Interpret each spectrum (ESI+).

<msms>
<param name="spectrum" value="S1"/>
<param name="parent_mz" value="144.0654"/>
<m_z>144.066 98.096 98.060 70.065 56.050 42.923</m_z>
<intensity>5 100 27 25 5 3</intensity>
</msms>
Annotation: Ion C6H10NO3+, likely [M+H]+ of C6H9NO3; structure open. Some main peaks are unassigned, so the spectrum may be mixed. The spectrum may be mixed. Eluted at 994 s. Energy setting: 50.

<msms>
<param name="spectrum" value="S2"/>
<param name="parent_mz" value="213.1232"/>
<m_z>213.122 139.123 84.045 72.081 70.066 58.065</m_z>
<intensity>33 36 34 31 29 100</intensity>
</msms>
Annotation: Ion C10H17N2O3+, likely [M+H]+ of C10H16N2O3; structure open. Eluted at 998 s. Energy setting: 50.
Assigned peaks: 213.122 C10H17N2O3+ precursor | 139.123 C8H15N2+ loss of C2H2O3 | 84.045 C4H6NO+ loss of C6H11NO2 | 72.081 C4H10N+ loss of C6H7NO3 | 70.066 C4H8N+ loss of C6H9NO3 | 58.065 C3H8N+ loss of C7H9NO3
Candidates for C10H16N2O3 [M+H]+, with the chance of each: N-cyclopropyl-3-formamido-2-oxohexanamide, CCCC(NC=O)C(=O)C(=O)NC1CC1 (0.11) | 1,3-Dimethylbarbital, CCC1(CC)C(=O)N(C)C(=O)N(C)C1=O (0.03) | something else (0.86)

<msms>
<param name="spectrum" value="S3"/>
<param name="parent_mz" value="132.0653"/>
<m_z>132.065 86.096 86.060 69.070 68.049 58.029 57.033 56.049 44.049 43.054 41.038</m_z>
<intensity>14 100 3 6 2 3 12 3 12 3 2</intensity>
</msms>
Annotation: Ion formula C5H10NO3+; adduct and structure open. Some main peaks are unassigned, so the spectrum may be mixed. The spectrum may be mixed. Eluted at 995 s. Energy setting: 50.

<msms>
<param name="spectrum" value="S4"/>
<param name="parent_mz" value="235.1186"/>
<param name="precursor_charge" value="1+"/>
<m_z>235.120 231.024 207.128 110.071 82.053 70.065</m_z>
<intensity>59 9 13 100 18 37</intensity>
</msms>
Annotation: Likely Cyclo(his-pro), O=C1C(Cc2cnc[nH]2)N=C(O)C2CCCN12 (C11H14N4O2, [M+H]+). Class: Carboxylic acids and derivatives. Eluted at 992 s. Energy setting: 50.
Assigned peaks: 235.120 C11H15N4O2+ precursor | 110.071 C5H8N3+ histidine immonium | 70.065 C4H8N+ pyrrolinium (proline/pyrrolidine immonium)
Candidates for C11H14N4O2 [M+H]+, with the chance of each: Cyclo(his-pro), O=C1C(Cc2cnc[nH]2)N=C(O)C2CCCN12 (0.85) | something else (0.15)

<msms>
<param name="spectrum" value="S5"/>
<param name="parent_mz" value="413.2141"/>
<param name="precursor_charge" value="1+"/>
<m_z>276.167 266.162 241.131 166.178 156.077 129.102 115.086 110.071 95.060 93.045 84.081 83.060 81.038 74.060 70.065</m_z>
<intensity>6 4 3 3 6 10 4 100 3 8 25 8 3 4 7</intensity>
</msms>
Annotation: Tentatively NCCCCC(NC(=O)C(N)Cc1cnc[nH]1)C(=O)NC(CCC(=O)O)C(=O)O or a related isomer (C17H28N6O6, [M+H]+). Eluted at 993 s. Energy setting: 50.
Assigned peaks: 276.167 C10H22N5O4+ loss of C7H7NO2 | 156.077 C6H10N3O2+ | 129.102 C6H13N2O+ | 110.071 C5H8N3+ | 93.045 C5H5N2+ | 84.081 C5H10N+ | 83.060 C4H7N2+ | 70.065 C4H8N+
Candidates for C17H28N6O6 [M+H]+, with the chance of each: NCCCCC(NC(=O)C(N)Cc1cnc[nH]1)C(=O)NC(CCC(=O)O)C(=O)O (0.58) | something else (0.42)

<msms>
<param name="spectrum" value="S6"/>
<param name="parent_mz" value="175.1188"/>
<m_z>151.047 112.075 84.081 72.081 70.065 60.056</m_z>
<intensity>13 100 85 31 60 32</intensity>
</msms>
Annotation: Likely Arginine, NC(N)=NCCCC(N)C(=O)O (C6H14N4O2, [M+H]+). The spectrum may be mixed. Eluted at 998 s. Energy setting: 50.
Assigned peaks: 84.081 C5H10N+ loss of CH5N3O2 | 72.081 C4H10N+ loss of C2H5N3O2 | 70.065 C4H8N+ loss of C2H7N3O2
Candidates for C6H14N4O2 [M+H]+, with the chance of each: Arginine, NC(N)=NCCCC(N)C(=O)O (0.75) | something else (0.25)

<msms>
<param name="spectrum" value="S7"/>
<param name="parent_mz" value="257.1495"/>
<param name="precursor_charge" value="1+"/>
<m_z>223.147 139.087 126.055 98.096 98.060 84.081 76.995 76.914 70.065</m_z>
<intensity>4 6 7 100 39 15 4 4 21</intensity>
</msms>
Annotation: Ion C12H21N2O4+, likely [M+H]+ of C12H20N2O4; structure open. Eluted at 993 s. Energy setting: 50.
Assigned peaks: 139.087 C7H11N2O+ loss of C5H10O3 | 126.055 C6H8NO2+ loss of C6H13NO2 | 98.096 C6H12N+ loss of C6H9NO4 | 98.060 C5H8NO+ loss of C7H13NO3 | 84.081 C5H10N+ loss of C7H11NO4 | 70.065 C4H8N+ loss of C8H13NO4
Candidates for C12H20N2O4 [M+H]+, with the chance of each: CCC(C)C(NC(=O)CN1CCCC1=O)C(=O)O (0.10) | CC(C)CC(NC(=O)C1CCCN1C=O)C(=O)O (in silico) (0.06) | CCC(C)C(NC(=O)C1CCCN1C=O)C(=O)O (in silico) (0.05) | CC(C)CC(NC(=O)CN1CCCC1=O)C(=O)O (0.03) | something else (0.76)

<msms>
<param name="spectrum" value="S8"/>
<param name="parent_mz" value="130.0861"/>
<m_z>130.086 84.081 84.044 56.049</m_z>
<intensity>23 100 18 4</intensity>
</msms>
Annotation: Tentatively Pipecolic acid, O=C(O)C1CCCCN1 (C6H11NO2, [M+H]+). Eluted at 993 s. Energy setting: 50.
Assigned peaks: 130.086 C6H12NO2+ precursor | 84.081 C5H10N+ loss of CH2O2 | 84.044 C4H6NO+ loss of C2H6O
Candidates for C6H11NO2 [M+H]+, with the chance of each: Pipecolic acid, O=C(O)C1CCCCN1 (0.70) | something else (0.30)

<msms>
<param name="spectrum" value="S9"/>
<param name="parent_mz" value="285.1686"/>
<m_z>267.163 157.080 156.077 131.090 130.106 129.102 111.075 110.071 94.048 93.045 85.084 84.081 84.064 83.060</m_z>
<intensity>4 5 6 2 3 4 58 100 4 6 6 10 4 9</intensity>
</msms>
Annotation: By mass alone: 156.077 C6H10N3O2+, 110.071 C5H8N3+, 93.045 C5H5N2+, 84.081 C5H10N+, 83.060 C4H7N2+. Possible markers: 110.071 (histidine immonium). The spectrum may be mixed. Eluted at 992 s. Energy setting: 50.

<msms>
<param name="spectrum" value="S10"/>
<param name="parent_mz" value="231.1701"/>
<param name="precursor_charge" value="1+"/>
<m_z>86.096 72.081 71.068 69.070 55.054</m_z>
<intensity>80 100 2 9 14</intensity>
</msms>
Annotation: Ion C11H23N2O3+, likely [M+H]+ of C11H22N2O3; structure open. Eluted at 995 s. Energy setting: 50.
Assigned peaks: 86.096 C5H12N+ loss of C6H11NO3 | 72.081 C4H10N+ loss of C7H13NO3 | 69.070 C5H9+ loss of C6H14N2O3 | 55.054 C4H7+ loss of C7H16N2O3
Candidates for C11H22N2O3 [M+H]+, with the chance of each: Valylleucine, CC(C)CC(NC(=O)C(N)C(C)C)C(=O)O (0.13) | ValylIsoleucine, CCC(C)C(NC(=O)C(N)C(C)C)C(=O)O (0.09) | something else (0.78)

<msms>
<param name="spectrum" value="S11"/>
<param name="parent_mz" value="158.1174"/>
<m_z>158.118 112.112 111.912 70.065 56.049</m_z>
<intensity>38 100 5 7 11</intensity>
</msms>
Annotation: Ion C8H16NO2+, likely [M+H]+ of C8H15NO2; structure open. Eluted at 994 s. Energy setting: 50.
Assigned peaks: 158.118 C8H16NO2+ precursor | 112.112 C7H14N+ loss of CH2O2 | 70.065 C4H8N+ loss of C4H8O2 | 56.049 C3H6N+ loss of C5H10O2

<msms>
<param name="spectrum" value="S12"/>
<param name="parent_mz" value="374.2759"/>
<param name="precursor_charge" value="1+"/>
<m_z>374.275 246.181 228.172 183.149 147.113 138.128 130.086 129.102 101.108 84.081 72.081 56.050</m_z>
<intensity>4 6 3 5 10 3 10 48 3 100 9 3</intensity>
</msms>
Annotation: Tentatively lysylvalyllysine, CC(C)C(NC(=O)C(N)CCCCN)C(=O)NC(CCCCN)C(=O)O or a related isomer (C17H35N5O4, [M+H]+). Eluted at 997 s. Energy setting: 50.
Assigned peaks: 374.275 C17H36N5O4+ precursor | 246.181 C11H24N3O3+ loss of C6H12N2O | 183.149 C10H19N2O+ loss of C7H17N3O3 | 147.113 C6H15N2O2+ | 130.086 C6H12NO2+ | 129.102 C6H13N2O+ | 84.081 C5H10N+ | 72.081 C4H10N+
Candidates for C17H35N5O4 [M+H]+, with the chance of each: lysylvalyllysine, CC(C)C(NC(=O)C(N)CCCCN)C(=O)NC(CCCCN)C(=O)O (0.52) | something else (0.48)

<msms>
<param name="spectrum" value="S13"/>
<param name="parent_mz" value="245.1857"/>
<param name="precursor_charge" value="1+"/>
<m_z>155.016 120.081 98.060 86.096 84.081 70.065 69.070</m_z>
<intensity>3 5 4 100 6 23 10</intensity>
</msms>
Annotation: Tentatively H-Leu-Ile-OH, CCC(C)C(NC(=O)C(N)CC(C)C)C(=O)O or a related isomer (C12H24N2O3, [M+H]+). Eluted at 992 s. Energy setting: 50.
Assigned peaks: 120.081 C8H10N+ loss of C4H15NO3 | 86.096 C5H12N+ loss of C7H13NO3 | 84.081 C5H10N+ loss of C7H15NO3 | 70.065 C4H8N+ loss of C8H17NO3 | 69.070 C5H9+ loss of C7H16N2O3

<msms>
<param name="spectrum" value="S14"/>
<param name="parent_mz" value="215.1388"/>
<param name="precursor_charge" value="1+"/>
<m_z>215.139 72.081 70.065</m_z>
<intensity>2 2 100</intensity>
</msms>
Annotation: Likely H-Pro-Val-OH, CC(C)C(NC(=O)C1CCCN1)C(=O)O or a close isomer (C10H18N2O3, [M+H]+). Eluted at 997 s. Energy setting: 50.
Assigned peaks: 215.139 C10H19N2O3+ precursor | 70.065 C4H8N+ loss of C6H11NO3
Candidates for C10H18N2O3 [M+H]+, with the chance of each: H-Pro-Val-OH, CC(C)C(NC(=O)C1CCCN1)C(=O)O (0.77) | something else (0.23)

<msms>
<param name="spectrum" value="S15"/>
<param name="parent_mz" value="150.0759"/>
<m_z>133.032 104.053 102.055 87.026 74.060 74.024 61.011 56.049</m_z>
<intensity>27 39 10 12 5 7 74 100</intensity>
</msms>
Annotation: Ion C5H12NO4+, likely [M+H]+ of C5H11NO4; structure open. Some main peaks are unassigned, so the spectrum may be mixed. The spectrum may be mixed. Eluted at 998 s. Energy setting: 50.

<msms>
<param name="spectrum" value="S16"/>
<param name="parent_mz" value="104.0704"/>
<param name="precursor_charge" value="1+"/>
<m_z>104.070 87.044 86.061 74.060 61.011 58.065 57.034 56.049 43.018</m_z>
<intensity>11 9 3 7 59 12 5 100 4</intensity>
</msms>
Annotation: Ion C4H10NO2+, likely [M+H]+ of C4H9NO2; structure open. Eluted at 992 s. Energy setting: 50.
Assigned peaks: 104.070 C4H10NO2+ precursor | 87.044 C4H7O2+ loss of NH3 | 74.060 C3H8NO+ loss of CH2O | 58.065 C3H8N+ loss of CH2O2 | 57.034 C3H5O+ loss of CH5NO | 56.049 C3H6N+ loss of CH4O2
Candidates for C4H9NO2 [M+H]+, with the chance of each: (3-aminooxetan-3-yl)methanol, NC1(CO)COC1 (0.11) | something else (0.89)

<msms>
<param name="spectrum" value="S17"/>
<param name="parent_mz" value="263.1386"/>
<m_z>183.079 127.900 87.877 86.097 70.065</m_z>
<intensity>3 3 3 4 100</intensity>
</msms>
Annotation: Ion C14H19N2O3+, likely [M+H]+ of C14H18N2O3; structure open. Eluted at 997 s. Energy setting: 50.
Assigned peaks: 86.097 C5H12N+ loss of C9H7NO3 | 70.065 C4H8N+ loss of C10H11NO3
Candidates for C14H18N2O3 [M+H]+, with the chance of each: Prolylyphenylalanine, O=C(O)C(Cc1ccccc1)NC(=O)C1CCCN1 (0.29) | something else (0.71)

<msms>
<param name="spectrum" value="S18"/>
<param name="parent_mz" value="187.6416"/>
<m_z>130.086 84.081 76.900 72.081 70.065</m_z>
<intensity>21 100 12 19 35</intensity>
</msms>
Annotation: No confident match or formula. Eluted at 995 s. Energy setting: 50.

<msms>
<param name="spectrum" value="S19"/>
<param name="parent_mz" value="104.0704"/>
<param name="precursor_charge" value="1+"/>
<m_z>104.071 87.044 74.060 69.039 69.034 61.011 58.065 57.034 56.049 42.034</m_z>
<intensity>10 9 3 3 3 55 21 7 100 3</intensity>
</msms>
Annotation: Ion C4H10NO2+, likely [M+H]+ of C4H9NO2; structure open. Eluted at 997 s. Energy setting: 50.
Assigned peaks: 104.071 C4H10NO2+ precursor | 87.044 C4H7O2+ loss of NH3 | 58.065 C3H8N+ loss of CH2O2 | 57.034 C3H5O+ loss of CH5NO | 56.049 C3H6N+ loss of CH4O2
Candidates for C4H9NO2 [M+H]+, with the chance of each: (3-aminooxetan-3-yl)methanol, NC1(CO)COC1 (0.11) | something else (0.89)

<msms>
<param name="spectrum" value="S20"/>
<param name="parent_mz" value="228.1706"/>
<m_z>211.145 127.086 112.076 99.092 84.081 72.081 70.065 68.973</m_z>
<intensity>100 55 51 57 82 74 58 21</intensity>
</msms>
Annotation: Ion formula C11H22N3O2+; adduct and structure open. The spectrum may be mixed. Eluted at 993 s. Energy setting: 50.
Assigned peaks: 127.086 C6H11N2O+ loss of C5H11NO | 112.076 C6H10NO+ loss of C5H12N2O | 99.092 C5H11N2+ loss of C6H11NO2 | 84.081 C5H10N+ loss of C6H12N2O2 | 72.081 C4H10N+ loss of C7H12N2O2 | 70.065 C4H8N+ loss of C7H14N2O2

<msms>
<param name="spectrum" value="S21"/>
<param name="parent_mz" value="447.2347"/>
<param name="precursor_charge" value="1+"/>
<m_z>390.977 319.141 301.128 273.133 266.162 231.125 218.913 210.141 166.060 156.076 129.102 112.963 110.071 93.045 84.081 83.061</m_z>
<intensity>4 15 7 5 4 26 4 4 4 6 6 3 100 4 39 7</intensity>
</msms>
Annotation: Likely NCCCCC(N)C(=O)NC(Cc1cnc[nH]1)C(=O)NC(Cc1ccc(O)cc1)C(=O)O or a close isomer (C21H30N6O5, [M+H]+). Class: Polypeptides. Eluted at 995 s. Energy setting: 50.
Assigned peaks: 319.141 C17H21NO5+• | 273.133 C14H17N4O2+ loss of C7H14N2O3 | 231.125 C12H15N4O+ | 166.060 C7H8N3O2+ | 156.076 C6H10N3O2+ | 129.102 C6H13N2O+ | 110.071 C5H8N3+ | 93.045 C5H5N2+ | 84.081 C5H10N+ | 83.061 C4H7N2+
Candidates for C21H30N6O5 [M+H]+, with the chance of each: NCCCCC(N)C(=O)NC(Cc1cnc[nH]1)C(=O)NC(Cc1ccc(O)cc1)C(=O)O (0.73) | something else (0.27)

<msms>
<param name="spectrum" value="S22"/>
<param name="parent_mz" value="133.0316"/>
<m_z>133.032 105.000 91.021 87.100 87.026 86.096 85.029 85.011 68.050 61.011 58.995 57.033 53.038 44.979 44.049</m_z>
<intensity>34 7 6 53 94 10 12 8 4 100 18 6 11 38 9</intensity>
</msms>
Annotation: Neutral losses: CH2O2 to 87.026. By mass alone: 85.029 C4H5O2+, 57.033 C3H5O+, 53.038 C4H5+. The spectrum may be mixed. Eluted at 998 s. Energy setting: 50.

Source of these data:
Organism or sample type: Escherichia coli
MS platform: Thermo Orbitrap Exploris 240
Strain: clinical isolate
Dose: 4x MIC
Material: culture supernatant
Time: 4 h
Title: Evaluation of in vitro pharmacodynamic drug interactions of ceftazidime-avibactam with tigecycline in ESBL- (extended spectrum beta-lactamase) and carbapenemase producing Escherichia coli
